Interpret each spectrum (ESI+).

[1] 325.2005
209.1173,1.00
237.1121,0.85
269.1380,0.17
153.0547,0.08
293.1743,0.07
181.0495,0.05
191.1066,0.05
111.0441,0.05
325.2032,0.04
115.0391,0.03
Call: Neutral losses: C4H8 to 269.1380. Fragment formulas: 293.1743 C17H25O4+, 269.1380 C14H21O5+, 237.1121 C13H17O4+, 209.1173 C12H17O3+, 181.0495 C9H9O4+, 153.0547 C8H9O3+. Likely formula C18H28O5 ([M+H]+, ion C18H29O5+). Retention time: 10.1 min.

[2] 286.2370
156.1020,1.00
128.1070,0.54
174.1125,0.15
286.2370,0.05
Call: Likely formula C16H31NO3 ([M+H]+, ion C16H32NO3+). Retention time: 10.1 min.

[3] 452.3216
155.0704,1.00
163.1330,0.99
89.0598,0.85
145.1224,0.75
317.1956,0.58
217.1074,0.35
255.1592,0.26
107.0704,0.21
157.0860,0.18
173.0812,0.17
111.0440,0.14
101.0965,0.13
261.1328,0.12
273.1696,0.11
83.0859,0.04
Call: Assigned ions: 217.1074 C10H17O5+, 163.1330 C8H19O3+, 155.0704 C8H11O3+, 145.1224 C8H17O2+, 107.0704 C4H11O3+, 89.0598 C4H9O2+. [M+NH4]+ of C22H42O8, probably Bis[2-(2-butoxyethoxy)ethyl] hexandioate, CCCCOCCOCCOC(=O)CCCCC(=O)OCCOCCOCCCC. Retention time: 10.3 min.
Structure candidates for C22H42O8 [M+NH4]+, most likely first: Bis[2-(2-butoxyethoxy)ethyl] hexandioate, CCCCOCCOCCOC(=O)CCCCC(=O)OCCOCCOCCCC: 0.70; bis[2-(2-butoxyethoxy)ethyl] 2-propylpropanedioate, CCCCOCCOCCOC(=O)C(CCC)C(=O)OCCOCCOCCCC: 0.03; none of these: 0.27

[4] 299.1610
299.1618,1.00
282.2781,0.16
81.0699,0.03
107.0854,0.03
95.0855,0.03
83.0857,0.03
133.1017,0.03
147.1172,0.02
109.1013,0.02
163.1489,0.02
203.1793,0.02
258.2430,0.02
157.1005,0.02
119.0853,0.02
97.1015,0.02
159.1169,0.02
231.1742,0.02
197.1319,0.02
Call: Ion formula C17H24NaO3+; adduct and structure open. This ion alone may not settle the call. Retention time: 10.4 min.

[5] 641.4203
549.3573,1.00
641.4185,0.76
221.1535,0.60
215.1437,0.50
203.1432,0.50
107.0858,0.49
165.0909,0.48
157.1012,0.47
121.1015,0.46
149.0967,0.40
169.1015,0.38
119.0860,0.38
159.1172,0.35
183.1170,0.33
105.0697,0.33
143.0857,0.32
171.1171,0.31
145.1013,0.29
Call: Ion formula C42H57O5+; adduct and structure open. Retention time: 10.4 min.
Structure candidates for C42H58O6 [M+H-H2O]+, most likely first: Fucoxanthin, CC(=O)OC1CC(C)(C)C(=C=CC(C)=CC=CC(C)=CC=CC=C(C)C=CC=C(C)C(=O)CC23OC2(C)CC(O)CC3(C)C)C(C)(O)C1: 0.23; none of these: 0.77

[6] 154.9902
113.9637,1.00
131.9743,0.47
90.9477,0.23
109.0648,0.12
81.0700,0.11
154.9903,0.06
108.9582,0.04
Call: Probably not a sample metabolite as such: iron adduct ion, FeC4H7N2O+. Retention time: 10.5 min.

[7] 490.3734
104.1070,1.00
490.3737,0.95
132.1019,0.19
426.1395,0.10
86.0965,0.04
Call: Main product ions: 132.1019 C6H14NO2+, 104.1070 C5H14NO+, 86.0965 C5H12N+. [M+H]+ of C26H51NO7; probably LDGCC 16:0, CCCCCCCCCCCCCCCC(=O)OCC(O)COC(OCC[N+](C)(C)C)C(=O)[O-] or a near isomer. Retention time: 10.6 min.
Structure candidates for C26H51NO7 [M+H]+, most likely first: LDGCC 16:0, CCCCCCCCCCCCCCCC(=O)OCC(O)COC(OCC[N+](C)(C)C)C(=O)[O-]: 0.83; none of these: 0.17

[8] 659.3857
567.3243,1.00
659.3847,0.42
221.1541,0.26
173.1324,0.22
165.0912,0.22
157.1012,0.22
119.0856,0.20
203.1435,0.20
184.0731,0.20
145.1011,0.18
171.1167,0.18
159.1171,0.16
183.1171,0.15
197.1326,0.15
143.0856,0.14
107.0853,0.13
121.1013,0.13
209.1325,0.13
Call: By mass alone: 173.1324 C13H17+, 171.1167 C13H15+, 157.1012 C12H13+, 145.1011 C11H13+, 119.0856 C9H11+. Ranked ion formulas (unconfirmed): C41H56O5P+ (score 0.19, explains 100%). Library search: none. Retention time: 10.6 min.

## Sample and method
Source given for the study: environmental samples
MS platform: Q Exactive
Method: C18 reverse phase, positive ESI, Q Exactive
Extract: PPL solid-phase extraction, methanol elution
Material: seawater dissolved organic matter
Project: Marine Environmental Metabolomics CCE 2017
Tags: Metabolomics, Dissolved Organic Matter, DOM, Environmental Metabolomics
